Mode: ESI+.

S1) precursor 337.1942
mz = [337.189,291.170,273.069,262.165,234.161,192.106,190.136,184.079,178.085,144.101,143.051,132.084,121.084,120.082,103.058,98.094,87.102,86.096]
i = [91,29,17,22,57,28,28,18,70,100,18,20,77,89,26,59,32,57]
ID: Tentatively Phe-Ile-Gly, CCC(C)C(NC(=O)C(N)Cc1ccccc1)C(=O)NCC(=O)O or a related isomer (C17H25N3O4, [M+H]+). The selected precursor is its M+1 isotope peak. Elutes at 395 s.

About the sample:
Source given for the study: vinegar
Instrument: Agilent 5977B,  TripleTOF5600
Sample metadata: material: commercial vinegar
Data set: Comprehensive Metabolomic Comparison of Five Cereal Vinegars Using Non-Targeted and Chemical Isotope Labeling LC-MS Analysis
